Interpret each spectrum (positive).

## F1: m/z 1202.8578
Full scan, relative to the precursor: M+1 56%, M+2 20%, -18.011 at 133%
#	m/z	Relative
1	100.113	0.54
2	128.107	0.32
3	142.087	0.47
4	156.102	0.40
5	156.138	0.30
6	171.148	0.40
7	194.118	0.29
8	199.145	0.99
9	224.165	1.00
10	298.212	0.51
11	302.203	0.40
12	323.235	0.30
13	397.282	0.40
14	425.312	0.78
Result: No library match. No formula scored well. Small ions: 142.087 C7H12NO2+, 100.113 C6H14N+. It comes off at 1121 s.

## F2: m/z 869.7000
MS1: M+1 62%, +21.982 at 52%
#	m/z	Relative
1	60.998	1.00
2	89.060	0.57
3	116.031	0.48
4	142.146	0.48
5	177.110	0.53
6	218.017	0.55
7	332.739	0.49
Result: Ion formula C53H98KO6+; adduct and structure open. Another ion of the same compound would help confirm this. Much of the strong signal is not assigned to this ion. It comes off at 1064 s.

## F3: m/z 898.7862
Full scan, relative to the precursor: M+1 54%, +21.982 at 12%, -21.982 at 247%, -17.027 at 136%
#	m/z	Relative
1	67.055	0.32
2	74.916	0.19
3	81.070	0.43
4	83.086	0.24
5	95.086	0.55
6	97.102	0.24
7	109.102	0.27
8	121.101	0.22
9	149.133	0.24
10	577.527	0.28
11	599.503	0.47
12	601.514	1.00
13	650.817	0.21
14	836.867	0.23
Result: Fragment formulas: 599.503 C39H67O4+, 95.086 C7H11+. Ion formula C57H104NO6+; adduct and structure open. Class: Glycerolipids. (p = 0.99). It comes off at 1121 s.

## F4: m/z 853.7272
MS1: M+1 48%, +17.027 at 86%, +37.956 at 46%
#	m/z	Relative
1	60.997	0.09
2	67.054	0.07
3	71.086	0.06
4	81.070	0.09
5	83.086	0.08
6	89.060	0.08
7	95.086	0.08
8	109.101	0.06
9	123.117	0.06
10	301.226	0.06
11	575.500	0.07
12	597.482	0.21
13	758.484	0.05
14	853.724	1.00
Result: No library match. No formula scored well. Small ions: 123.117 C9H15+, 109.101 C8H13+, 95.086 C7H11+, 89.060 C4H9O2+, 83.086 C6H11+, 81.070 C6H9+, 71.086 C5H11+, 67.054 C5H7+. Possible markers: 89.060 (polyethylene glycol unit). It comes off at 1063 s.

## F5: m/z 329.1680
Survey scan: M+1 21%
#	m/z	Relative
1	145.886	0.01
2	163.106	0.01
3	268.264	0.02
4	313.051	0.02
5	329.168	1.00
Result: Tentative composition C19H25N2OS+. It comes off at 1071 s.

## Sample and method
Species: Mus musculus
Acquired on: Thermo Q Exactive HF-X Orbitrap
Study design: Mice carrying the p53 K316P mutation, which shifts p53 toward the cytoplasm, show higher liver lipid levels. Liver lipidomics compared four wild type and four K316P mutant mice to probe the mechanism.
This injection: method: reversed phase C18 lipidomics, positive/negative switching; strain: C57BL/6J; genotype: p53 K316P mutant; extract: water/methanol/MTBE liquid-liquid partition; material: liver
Data set: p53 K316P mutation results in increased liver triglyceride levels and increased rates of de novo lipogenesis.
